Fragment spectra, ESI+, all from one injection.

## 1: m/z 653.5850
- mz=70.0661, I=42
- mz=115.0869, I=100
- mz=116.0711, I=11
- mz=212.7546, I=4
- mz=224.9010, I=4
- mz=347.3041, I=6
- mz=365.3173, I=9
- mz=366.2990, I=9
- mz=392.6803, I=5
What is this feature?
Likely formula C39H76N2O5 ([M+H]+, ion C39H77N2O5+). Likely class: Carboxylic acids and derivatives. It comes off at 80.8 min.
Assigned peaks: 70.0661 C4H8N+; 115.0869 C5H11N2O+; 116.0711 C5H10NO2+; 365.3173 C22H41N2O2+; 366.2990 C22H40NO3+
Possible structures for C39H76N2O5 [M+H]+ (probability): 15% CCCCCCCCCCCCCCCCC(=O)OC(CCCCCCCCCCCCCC)CC(=O)NC(CCCN)C(=O)O; 6% CC(C)CCCCCCCCCCCCCC(=O)OC(CCCCCCCCCCCC(C)C)CC(=O)NC(CCCN)C(=O)O (in silico); 3% CCCCCCCCCCCCCCCCC(=O)OC(CCCCCCCC)CCCCCCCC(=O)NC(CCCN)C(=O)O; 76% none of these

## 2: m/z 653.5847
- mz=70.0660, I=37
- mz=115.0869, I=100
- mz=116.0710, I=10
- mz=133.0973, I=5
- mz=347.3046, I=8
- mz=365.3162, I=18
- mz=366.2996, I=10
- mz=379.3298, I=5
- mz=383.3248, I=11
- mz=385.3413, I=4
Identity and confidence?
Likely formula C39H76N2O5 ([M+H]+, ion C39H77N2O5+). Likely class: Carboxylic acids and derivatives. It comes off at 80.9 min.
Assigned peaks: 70.0660 C4H8N+; 115.0869 C5H11N2O+; 116.0710 C5H10NO2+; 133.0973 C5H13N2O2+; 365.3162 C22H41N2O2+; 366.2996 C22H40NO3+; 385.3413 C22H45N2O3+
Possible structures for C39H76N2O5 [M+H]+ (probability): 15% CCCCCCCCCCCCCCCCC(=O)OC(CCCCCCCCCCCCCC)CC(=O)NC(CCCN)C(=O)O; 6% CC(C)CCCCCCCCCCCCCC(=O)OC(CCCCCCCCCCCC(C)C)CC(=O)NC(CCCN)C(=O)O (in silico); 3% CCCCCCCCCCCCCCCCC(=O)OC(CCCCCCCC)CCCCCCCC(=O)NC(CCCN)C(=O)O; 76% none of these

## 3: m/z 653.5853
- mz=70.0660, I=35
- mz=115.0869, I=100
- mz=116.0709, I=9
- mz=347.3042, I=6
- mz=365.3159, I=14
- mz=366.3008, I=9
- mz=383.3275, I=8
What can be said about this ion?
Likely formula C39H76N2O5 ([M+H]+, ion C39H77N2O5+). Likely class: Carboxylic acids and derivatives. It comes off at 80.7 min.
Assigned peaks: 70.0660 C4H8N+; 115.0869 C5H11N2O+; 116.0709 C5H10NO2+; 365.3159 C22H41N2O2+; 366.3008 C22H40NO3+; 383.3275 C22H43N2O3+
Possible structures for C39H76N2O5 [M+H]+ (probability): 15% CCCCCCCCCCCCCCCCC(=O)OC(CCCCCCCCCCCCCC)CC(=O)NC(CCCN)C(=O)O; 6% CC(C)CCCCCCCCCCCCCC(=O)OC(CCCCCCCCCCCC(C)C)CC(=O)NC(CCCN)C(=O)O (in silico); 3% CCCCCCCCCCCCCCCCC(=O)OC(CCCCCCCC)CCCCCCCC(=O)NC(CCCN)C(=O)O; 76% none of these

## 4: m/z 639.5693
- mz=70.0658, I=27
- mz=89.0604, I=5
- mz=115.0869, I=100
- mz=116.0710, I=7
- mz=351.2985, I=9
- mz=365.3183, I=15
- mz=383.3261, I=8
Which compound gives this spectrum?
Likely formula C38H74N2O5 ([M+H]+, ion C38H75N2O5+). Likely class: Carboxylic acids and derivatives. It comes off at 80.9 min.
Assigned peaks: 70.0658 C4H8N+; 115.0869 C5H11N2O+; 116.0710 C5H10NO2+; 365.3183 C22H41N2O2+; 383.3261 C22H43N2O3+
Possible structures for C38H74N2O5 [M+H]+ (probability): 8% CCCCCCCCCCCCCCCCC(=O)OC(CCCCCCCCCCCCC)CC(=O)NC(CCCN)C(=O)O (in silico); 3% CCCCCCCCCCCCCCCCC(=O)OC(CCCCCCCC)CCCCCCC(=O)NC(CCCN)C(=O)O; 3% CC(C)CCCCCCCCCCCCCC(=O)OC(CCCCCCCCCCC(C)C)CC(=O)NC(CCCN)C(=O)O (in silico); 86% none of these

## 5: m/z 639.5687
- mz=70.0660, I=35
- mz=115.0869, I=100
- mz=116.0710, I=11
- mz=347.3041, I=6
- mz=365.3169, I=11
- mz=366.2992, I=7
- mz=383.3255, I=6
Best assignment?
Likely formula C38H74N2O5 ([M+H]+, ion C38H75N2O5+). Likely class: Carboxylic acids and derivatives. It comes off at 80.7 min.
Assigned peaks: 70.0660 C4H8N+; 115.0869 C5H11N2O+; 116.0710 C5H10NO2+; 365.3169 C22H41N2O2+; 366.2992 C22H40NO3+
Possible structures for C38H74N2O5 [M+H]+ (probability): 8% CCCCCCCCCCCCCCCCC(=O)OC(CCCCCCCCCCCCC)CC(=O)NC(CCCN)C(=O)O (in silico); 3% CCCCCCCCCCCCCCCCC(=O)OC(CCCCCCCC)CCCCCCC(=O)NC(CCCN)C(=O)O; 3% CC(C)CCCCCCCCCCCCCC(=O)OC(CCCCCCCCCCC(C)C)CC(=O)NC(CCCN)C(=O)O (in silico); 86% none of these

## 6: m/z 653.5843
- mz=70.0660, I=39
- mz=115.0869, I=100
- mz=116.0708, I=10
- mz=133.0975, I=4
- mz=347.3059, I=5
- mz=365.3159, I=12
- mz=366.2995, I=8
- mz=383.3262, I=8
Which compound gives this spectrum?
Likely formula C39H76N2O5 ([M+H]+, ion C39H77N2O5+). Likely class: Carboxylic acids and derivatives. It comes off at 80.8 min.
Assigned peaks: 70.0660 C4H8N+; 115.0869 C5H11N2O+; 116.0708 C5H10NO2+; 133.0975 C5H13N2O2+; 347.3059 C22H39N2O+; 365.3159 C22H41N2O2+; 366.2995 C22H40NO3+; 383.3262 C22H43N2O3+
Possible structures for C39H76N2O5 [M+H]+ (probability): 15% CCCCCCCCCCCCCCCCC(=O)OC(CCCCCCCCCCCCCC)CC(=O)NC(CCCN)C(=O)O; 6% CC(C)CCCCCCCCCCCCCC(=O)OC(CCCCCCCCCCCC(C)C)CC(=O)NC(CCCN)C(=O)O (in silico); 3% CCCCCCCCCCCCCCCCC(=O)OC(CCCCCCCC)CCCCCCCC(=O)NC(CCCN)C(=O)O; 76% none of these

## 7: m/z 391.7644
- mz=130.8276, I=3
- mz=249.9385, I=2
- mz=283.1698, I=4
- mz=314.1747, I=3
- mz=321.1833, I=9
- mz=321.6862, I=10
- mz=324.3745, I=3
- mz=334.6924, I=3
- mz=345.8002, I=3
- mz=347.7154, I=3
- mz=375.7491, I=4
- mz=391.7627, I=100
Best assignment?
Likely inorganic or metal-containing ion. It comes off at 80.8 min.

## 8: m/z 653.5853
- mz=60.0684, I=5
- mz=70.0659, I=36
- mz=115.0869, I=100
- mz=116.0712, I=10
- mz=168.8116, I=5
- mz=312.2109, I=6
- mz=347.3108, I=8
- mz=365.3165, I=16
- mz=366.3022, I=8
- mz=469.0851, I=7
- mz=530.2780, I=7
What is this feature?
Likely formula C39H76N2O5 ([M+H]+, ion C39H77N2O5+). Likely class: Carboxylic acids and derivatives. It comes off at 80.9 min.
Assigned peaks: 70.0659 C4H8N+; 115.0869 C5H11N2O+; 116.0712 C5H10NO2+; 365.3165 C22H41N2O2+; 366.3022 C22H40NO3+
Possible structures for C39H76N2O5 [M+H]+ (probability): 15% CCCCCCCCCCCCCCCCC(=O)OC(CCCCCCCCCCCCCC)CC(=O)NC(CCCN)C(=O)O; 6% CC(C)CCCCCCCCCCCCCC(=O)OC(CCCCCCCCCCCC(C)C)CC(=O)NC(CCCN)C(=O)O (in silico); 3% CCCCCCCCCCCCCCCCC(=O)OC(CCCCCCCC)CCCCCCCC(=O)NC(CCCN)C(=O)O; 76% none of these

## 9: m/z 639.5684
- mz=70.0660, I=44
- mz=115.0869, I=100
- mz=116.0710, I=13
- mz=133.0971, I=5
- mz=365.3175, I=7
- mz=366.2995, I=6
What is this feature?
Likely formula C38H74N2O5 ([M+H]+, ion C38H75N2O5+). Likely class: Carboxylic acids and derivatives. It comes off at 80.7 min.
Assigned peaks: 70.0660 C4H8N+; 115.0869 C5H11N2O+; 116.0710 C5H10NO2+; 133.0971 C5H13N2O2+; 365.3175 C22H41N2O2+; 366.2995 C22H40NO3+
Possible structures for C38H74N2O5 [M+H]+ (probability): 8% CCCCCCCCCCCCCCCCC(=O)OC(CCCCCCCCCCCCC)CC(=O)NC(CCCN)C(=O)O (in silico); 3% CCCCCCCCCCCCCCCCC(=O)OC(CCCCCCCC)CCCCCCC(=O)NC(CCCN)C(=O)O; 3% CC(C)CCCCCCCCCCCCCC(=O)OC(CCCCCCCCCCC(C)C)CC(=O)NC(CCCN)C(=O)O (in silico); 86% none of these

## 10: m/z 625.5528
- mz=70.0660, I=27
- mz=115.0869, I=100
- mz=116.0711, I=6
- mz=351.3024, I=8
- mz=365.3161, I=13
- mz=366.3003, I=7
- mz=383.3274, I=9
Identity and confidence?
Likely formula C37H72N2O5 ([M+H]+, ion C37H73N2O5+). Likely class: Carboxylic acids and derivatives. It comes off at 80.7 min.
Assigned peaks: 70.0660 C4H8N+; 115.0869 C5H11N2O+; 116.0711 C5H10NO2+; 351.3024 C21H39N2O2+; 365.3161 C22H41N2O2+; 366.3003 C22H40NO3+; 383.3274 C22H43N2O3+
Possible structures for C37H72N2O5 [M+H]+ (probability): 19% Ornithine-containing lipid, CC(C)CCCCCCCCCCCC(=O)OC(CCCCCCCCCCCC(C)C)CC(=O)NC(CCCN)C(=O)O; 5% CCCCCCCCCCCCCCC(CC(=O)NC(CCCN)C(=O)O)OC(=O)CCCCCCCCCCCC(C)C (in silico); 76% none of these

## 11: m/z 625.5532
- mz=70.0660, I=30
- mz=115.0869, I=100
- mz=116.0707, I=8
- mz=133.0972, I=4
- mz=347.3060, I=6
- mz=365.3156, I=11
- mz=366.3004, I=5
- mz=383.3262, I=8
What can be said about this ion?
Likely formula C37H72N2O5 ([M+H]+, ion C37H73N2O5+). Likely class: Carboxylic acids and derivatives. It comes off at 80.7 min.
Assigned peaks: 70.0660 C4H8N+; 115.0869 C5H11N2O+; 116.0707 C5H10NO2+; 133.0972 C5H13N2O2+; 365.3156 C22H41N2O2+; 366.3004 C22H40NO3+; 383.3262 C22H43N2O3+
Possible structures for C37H72N2O5 [M+H]+ (probability): 19% Ornithine-containing lipid, CC(C)CCCCCCCCCCCC(=O)OC(CCCCCCCCCCCC(C)C)CC(=O)NC(CCCN)C(=O)O; 5% CCCCCCCCCCCCCCC(CC(=O)NC(CCCN)C(=O)O)OC(=O)CCCCCCCCCCCC(C)C (in silico); 76% none of these

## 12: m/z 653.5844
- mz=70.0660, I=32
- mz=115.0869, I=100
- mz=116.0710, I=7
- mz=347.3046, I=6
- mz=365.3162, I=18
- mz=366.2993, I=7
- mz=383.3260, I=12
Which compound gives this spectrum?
Likely formula C39H76N2O5 ([M+H]+, ion C39H77N2O5+). Likely class: Carboxylic acids and derivatives. It comes off at 80.7 min.
Assigned peaks: 70.0660 C4H8N+; 115.0869 C5H11N2O+; 116.0710 C5H10NO2+; 365.3162 C22H41N2O2+; 366.2993 C22H40NO3+; 383.3260 C22H43N2O3+
Possible structures for C39H76N2O5 [M+H]+ (probability): 15% CCCCCCCCCCCCCCCCC(=O)OC(CCCCCCCCCCCCCC)CC(=O)NC(CCCN)C(=O)O; 6% CC(C)CCCCCCCCCCCCCC(=O)OC(CCCCCCCCCCCC(C)C)CC(=O)NC(CCCN)C(=O)O (in silico); 3% CCCCCCCCCCCCCCCCC(=O)OC(CCCCCCCC)CCCCCCCC(=O)NC(CCCN)C(=O)O; 76% none of these

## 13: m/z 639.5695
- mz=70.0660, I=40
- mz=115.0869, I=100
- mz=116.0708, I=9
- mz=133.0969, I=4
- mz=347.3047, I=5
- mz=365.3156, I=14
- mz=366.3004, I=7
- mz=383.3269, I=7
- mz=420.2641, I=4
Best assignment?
Likely formula C38H74N2O5 ([M+H]+, ion C38H75N2O5+). Likely class: Carboxylic acids and derivatives. It comes off at 80.8 min.
Assigned peaks: 70.0660 C4H8N+; 115.0869 C5H11N2O+; 116.0708 C5H10NO2+; 133.0969 C5H13N2O2+; 347.3047 C22H39N2O+; 365.3156 C22H41N2O2+; 366.3004 C22H40NO3+; 383.3269 C22H43N2O3+
Possible structures for C38H74N2O5 [M+H]+ (probability): 8% CCCCCCCCCCCCCCCCC(=O)OC(CCCCCCCCCCCCC)CC(=O)NC(CCCN)C(=O)O (in silico); 3% CCCCCCCCCCCCCCCCC(=O)OC(CCCCCCCC)CCCCCCC(=O)NC(CCCN)C(=O)O; 3% CC(C)CCCCCCCCCCCCCC(=O)OC(CCCCCCCCCCC(C)C)CC(=O)NC(CCCN)C(=O)O (in silico); 86% none of these

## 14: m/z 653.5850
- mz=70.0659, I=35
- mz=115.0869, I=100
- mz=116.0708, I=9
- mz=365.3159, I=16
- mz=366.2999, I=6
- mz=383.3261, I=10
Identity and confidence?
Likely formula C39H76N2O5 ([M+H]+, ion C39H77N2O5+). Likely class: Carboxylic acids and derivatives. It comes off at 80.8 min.
Assigned peaks: 70.0659 C4H8N+; 115.0869 C5H11N2O+; 116.0708 C5H10NO2+; 365.3159 C22H41N2O2+; 366.2999 C22H40NO3+; 383.3261 C22H43N2O3+
Possible structures for C39H76N2O5 [M+H]+ (probability): 15% CCCCCCCCCCCCCCCCC(=O)OC(CCCCCCCCCCCCCC)CC(=O)NC(CCCN)C(=O)O; 6% CC(C)CCCCCCCCCCCCCC(=O)OC(CCCCCCCCCCCC(C)C)CC(=O)NC(CCCN)C(=O)O (in silico); 3% CCCCCCCCCCCCCCCCC(=O)OC(CCCCCCCC)CCCCCCCC(=O)NC(CCCN)C(=O)O; 76% none of these

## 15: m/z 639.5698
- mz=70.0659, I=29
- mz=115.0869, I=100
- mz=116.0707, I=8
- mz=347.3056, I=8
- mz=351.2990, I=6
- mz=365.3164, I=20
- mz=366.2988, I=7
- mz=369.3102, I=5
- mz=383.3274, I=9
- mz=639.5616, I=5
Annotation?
Likely formula C38H74N2O5 ([M+H]+, ion C38H75N2O5+). Likely class: Carboxylic acids and derivatives. It comes off at 80.7 min.
Assigned peaks: 70.0659 C4H8N+; 115.0869 C5H11N2O+; 116.0707 C5H10NO2+; 347.3056 C22H39N2O+; 365.3164 C22H41N2O2+; 369.3102 C21H41N2O3+; 383.3274 C22H43N2O3+; 639.5616 precursor
Possible structures for C38H74N2O5 [M+H]+ (probability): 8% CCCCCCCCCCCCCCCCC(=O)OC(CCCCCCCCCCCCC)CC(=O)NC(CCCN)C(=O)O (in silico); 3% CCCCCCCCCCCCCCCCC(=O)OC(CCCCCCCC)CCCCCCC(=O)NC(CCCN)C(=O)O; 3% CC(C)CCCCCCCCCCCCCC(=O)OC(CCCCCCCCCCC(C)C)CC(=O)NC(CCCN)C(=O)O (in silico); 86% none of these

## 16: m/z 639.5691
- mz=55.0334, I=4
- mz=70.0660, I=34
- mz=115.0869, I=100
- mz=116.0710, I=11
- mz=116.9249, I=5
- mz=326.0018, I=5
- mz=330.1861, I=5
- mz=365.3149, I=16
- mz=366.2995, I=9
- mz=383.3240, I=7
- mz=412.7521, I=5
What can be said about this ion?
Likely formula C38H74N2O5 ([M+H]+, ion C38H75N2O5+). Likely class: Carboxylic acids and derivatives. It comes off at 80.8 min.
Assigned peaks: 70.0660 C4H8N+; 115.0869 C5H11N2O+; 116.0710 C5H10NO2+; 366.2995 C22H40NO3+
Possible structures for C38H74N2O5 [M+H]+ (probability): 8% CCCCCCCCCCCCCCCCC(=O)OC(CCCCCCCCCCCCC)CC(=O)NC(CCCN)C(=O)O (in silico); 3% CCCCCCCCCCCCCCCCC(=O)OC(CCCCCCCC)CCCCCCC(=O)NC(CCCN)C(=O)O; 3% CC(C)CCCCCCCCCCCCCC(=O)OC(CCCCCCCCCCC(C)C)CC(=O)NC(CCCN)C(=O)O (in silico); 86% none of these

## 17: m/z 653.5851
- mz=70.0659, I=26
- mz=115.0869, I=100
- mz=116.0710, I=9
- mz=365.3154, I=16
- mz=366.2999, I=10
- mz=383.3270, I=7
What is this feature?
Likely formula C39H76N2O5 ([M+H]+, ion C39H77N2O5+). Likely class: Carboxylic acids and derivatives. It comes off at 80.9 min.
Assigned peaks: 70.0659 C4H8N+; 115.0869 C5H11N2O+; 116.0710 C5H10NO2+; 365.3154 C22H41N2O2+; 366.2999 C22H40NO3+; 383.3270 C22H43N2O3+
Possible structures for C39H76N2O5 [M+H]+ (probability): 15% CCCCCCCCCCCCCCCCC(=O)OC(CCCCCCCCCCCCCC)CC(=O)NC(CCCN)C(=O)O; 6% CC(C)CCCCCCCCCCCCCC(=O)OC(CCCCCCCCCCCC(C)C)CC(=O)NC(CCCN)C(=O)O (in silico); 3% CCCCCCCCCCCCCCCCC(=O)OC(CCCCCCCC)CCCCCCCC(=O)NC(CCCN)C(=O)O; 76% none of these

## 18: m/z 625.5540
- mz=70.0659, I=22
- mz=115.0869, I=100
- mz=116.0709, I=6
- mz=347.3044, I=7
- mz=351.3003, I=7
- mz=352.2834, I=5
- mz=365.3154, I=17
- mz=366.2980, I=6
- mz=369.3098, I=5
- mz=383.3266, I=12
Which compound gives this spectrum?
Likely formula C37H72N2O5 ([M+H]+, ion C37H73N2O5+). Likely class: Carboxylic acids and derivatives. It comes off at 80.8 min.
Assigned peaks: 70.0659 C4H8N+; 115.0869 C5H11N2O+; 116.0709 C5H10NO2+; 351.3003 C21H39N2O2+; 352.2834 C21H38NO3+; 365.3154 C22H41N2O2+; 383.3266 C22H43N2O3+
Possible structures for C37H72N2O5 [M+H]+ (probability): 19% Ornithine-containing lipid, CC(C)CCCCCCCCCCCC(=O)OC(CCCCCCCCCCCC(C)C)CC(=O)NC(CCCN)C(=O)O; 5% CCCCCCCCCCCCCCC(CC(=O)NC(CCCN)C(=O)O)OC(=O)CCCCCCCCCCCC(C)C (in silico); 76% none of these

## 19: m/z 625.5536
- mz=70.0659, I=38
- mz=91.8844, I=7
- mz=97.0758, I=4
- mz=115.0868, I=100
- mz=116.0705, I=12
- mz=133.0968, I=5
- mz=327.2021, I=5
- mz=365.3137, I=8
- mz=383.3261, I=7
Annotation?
Likely formula C37H72N2O5 ([M+H]+, ion C37H73N2O5+). Likely class: Carboxylic acids and derivatives. It comes off at 80.8 min.
Assigned peaks: 70.0659 C4H8N+; 97.0758 C5H9N2+; 115.0868 C5H11N2O+; 116.0705 C5H10NO2+; 133.0968 C5H13N2O2+; 383.3261 C22H43N2O3+
Possible structures for C37H72N2O5 [M+H]+ (probability): 15% Ornithine-containing lipid, CC(C)CCCCCCCCCCCC(=O)OC(CCCCCCCCCCCC(C)C)CC(=O)NC(CCCN)C(=O)O; 6% CCCCCCCCCCCCCCC(CC(=O)NC(CCCN)C(=O)O)OC(=O)CCCCCCCCCCCC(C)C (in silico); 3% CCCCCCCCCCCCCCC(=O)OC(CCCCCCCCCCCCCC)CC(=O)NC(CCCN)C(=O)O (in silico); 76% none of these

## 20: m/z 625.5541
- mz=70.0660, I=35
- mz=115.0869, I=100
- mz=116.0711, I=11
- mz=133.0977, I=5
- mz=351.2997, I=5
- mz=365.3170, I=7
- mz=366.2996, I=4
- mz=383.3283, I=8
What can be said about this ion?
Likely formula C37H72N2O5 ([M+H]+, ion C37H73N2O5+). It comes off at 80.9 min.
Assigned peaks: 70.0660 C4H8N+; 115.0869 C5H11N2O+; 116.0711 C5H10NO2+; 133.0977 C5H13N2O2+; 351.2997 C21H39N2O2+; 365.3170 C22H41N2O2+; 366.2996 C22H40NO3+; 383.3283 C22H43N2O3+
Possible structures for C37H72N2O5 [M+H]+ (probability): 19% Ornithine-containing lipid, CC(C)CCCCCCCCCCCC(=O)OC(CCCCCCCCCCCC(C)C)CC(=O)NC(CCCN)C(=O)O; 5% CCCCCCCCCCCCCCC(CC(=O)NC(CCCN)C(=O)O)OC(=O)CCCCCCCCCCCC(C)C (in silico); 76% none of these

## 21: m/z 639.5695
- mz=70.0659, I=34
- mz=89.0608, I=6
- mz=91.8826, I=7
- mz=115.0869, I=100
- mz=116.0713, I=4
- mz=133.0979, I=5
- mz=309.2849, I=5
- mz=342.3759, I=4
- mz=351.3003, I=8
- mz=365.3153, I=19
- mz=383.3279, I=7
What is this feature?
Likely formula C38H74N2O5 ([M+H]+, ion C38H75N2O5+). It comes off at 80.9 min.
Assigned peaks: 70.0659 C4H8N+; 115.0869 C5H11N2O+; 116.0713 C5H10NO2+; 133.0979 C5H13N2O2+; 351.3003 C21H39N2O2+; 365.3153 C22H41N2O2+; 383.3279 C22H43N2O3+
Possible structures for C38H74N2O5 [M+H]+ (probability): 8% CCCCCCCCCCCCCCCCC(=O)OC(CCCCCCCCCCCCC)CC(=O)NC(CCCN)C(=O)O (in silico); 3% CCCCCCCCCCCCCCCCC(=O)OC(CCCCCCCC)CCCCCCC(=O)NC(CCCN)C(=O)O; 3% CC(C)CCCCCCCCCCCCCC(=O)OC(CCCCCCCCCCC(C)C)CC(=O)NC(CCCN)C(=O)O (in silico); 86% none of these

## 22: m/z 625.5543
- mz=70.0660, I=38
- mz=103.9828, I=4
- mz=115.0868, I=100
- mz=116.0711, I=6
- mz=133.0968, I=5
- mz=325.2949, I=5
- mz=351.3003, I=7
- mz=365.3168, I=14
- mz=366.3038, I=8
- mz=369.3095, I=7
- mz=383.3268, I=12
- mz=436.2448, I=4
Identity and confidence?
Likely formula C37H72N2O5 ([M+H]+, ion C37H73N2O5+). Likely class: Carboxylic acids and derivatives. It comes off at 80.7 min.
Assigned peaks: 70.0660 C4H8N+; 115.0868 C5H11N2O+; 116.0711 C5H10NO2+; 133.0968 C5H13N2O2+; 351.3003 C21H39N2O2+; 365.3168 C22H41N2O2+; 383.3268 C22H43N2O3+
Possible structures for C37H72N2O5 [M+H]+ (probability): 19% Ornithine-containing lipid, CC(C)CCCCCCCCCCCC(=O)OC(CCCCCCCCCCCC(C)C)CC(=O)NC(CCCN)C(=O)O; 5% CCCCCCCCCCCCCCC(CC(=O)NC(CCCN)C(=O)O)OC(=O)CCCCCCCCCCCC(C)C (in silico); 76% none of these

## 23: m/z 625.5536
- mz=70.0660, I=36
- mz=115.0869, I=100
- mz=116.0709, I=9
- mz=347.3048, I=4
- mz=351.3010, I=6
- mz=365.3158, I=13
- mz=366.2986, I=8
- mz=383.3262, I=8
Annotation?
Likely formula C37H72N2O5 ([M+H]+, ion C37H73N2O5+). It comes off at 80.9 min.
Assigned peaks: 70.0660 C4H8N+; 115.0869 C5H11N2O+; 116.0709 C5H10NO2+; 351.3010 C21H39N2O2+; 365.3158 C22H41N2O2+; 383.3262 C22H43N2O3+
Possible structures for C37H72N2O5 [M+H]+ (probability): 19% Ornithine-containing lipid, CC(C)CCCCCCCCCCCC(=O)OC(CCCCCCCCCCCC(C)C)CC(=O)NC(CCCN)C(=O)O; 5% CCCCCCCCCCCCCCC(CC(=O)NC(CCCN)C(=O)O)OC(=O)CCCCCCCCCCCC(C)C (in silico); 76% none of these

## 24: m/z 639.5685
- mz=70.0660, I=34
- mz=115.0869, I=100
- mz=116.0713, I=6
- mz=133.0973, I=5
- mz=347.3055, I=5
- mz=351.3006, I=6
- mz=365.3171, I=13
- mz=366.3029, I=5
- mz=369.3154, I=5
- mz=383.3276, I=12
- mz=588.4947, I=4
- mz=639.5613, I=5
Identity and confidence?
Likely formula C38H74N2O5 ([M+H]+, ion C38H75N2O5+). Likely class: Carboxylic acids and derivatives. It comes off at 80.8 min.
Assigned peaks: 70.0660 C4H8N+; 115.0869 C5H11N2O+; 116.0713 C5H10NO2+; 133.0973 C5H13N2O2+; 347.3055 C22H39N2O+; 351.3006 C21H39N2O2+; 365.3171 C22H41N2O2+; 366.3029 C22H40NO3+; 383.3276 C22H43N2O3+; 639.5613 precursor
Possible structures for C38H74N2O5 [M+H]+ (probability): 8% CCCCCCCCCCCCCCCCC(=O)OC(CCCCCCCCCCCCC)CC(=O)NC(CCCN)C(=O)O (in silico); 3% CCCCCCCCCCCCCCCCC(=O)OC(CCCCCCCC)CCCCCCC(=O)NC(CCCN)C(=O)O; 3% CC(C)CCCCCCCCCCCCCC(=O)OC(CCCCCCCCCCC(C)C)CC(=O)NC(CCCN)C(=O)O (in silico); 86% none of these

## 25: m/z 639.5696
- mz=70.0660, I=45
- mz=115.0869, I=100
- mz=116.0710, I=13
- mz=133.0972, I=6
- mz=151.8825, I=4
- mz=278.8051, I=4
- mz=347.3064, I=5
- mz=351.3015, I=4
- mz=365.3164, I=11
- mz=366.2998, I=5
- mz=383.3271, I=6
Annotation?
Likely formula C38H74N2O5 ([M+H]+, ion C38H75N2O5+). Likely class: Carboxylic acids and derivatives. It comes off at 80.9 min.
Assigned peaks: 70.0660 C4H8N+; 115.0869 C5H11N2O+; 116.0710 C5H10NO2+; 133.0972 C5H13N2O2+; 347.3064 C22H39N2O+; 351.3015 C21H39N2O2+; 365.3164 C22H41N2O2+; 366.2998 C22H40NO3+; 383.3271 C22H43N2O3+
Possible structures for C38H74N2O5 [M+H]+ (probability): 8% CCCCCCCCCCCCCCCCC(=O)OC(CCCCCCCCCCCCC)CC(=O)NC(CCCN)C(=O)O (in silico); 3% CCCCCCCCCCCCCCCCC(=O)OC(CCCCCCCC)CCCCCCC(=O)NC(CCCN)C(=O)O; 3% CC(C)CCCCCCCCCCCCCC(=O)OC(CCCCCCCCCCC(C)C)CC(=O)NC(CCCN)C(=O)O (in silico); 86% none of these

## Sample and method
Organism: Streptomyces coelicolor
Acquired on: Diones UltiMate 3000
Study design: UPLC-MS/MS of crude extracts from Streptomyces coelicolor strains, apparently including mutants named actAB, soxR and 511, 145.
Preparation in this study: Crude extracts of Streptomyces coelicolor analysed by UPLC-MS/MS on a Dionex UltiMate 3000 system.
Study: Streptomyces data August 2019
Accession: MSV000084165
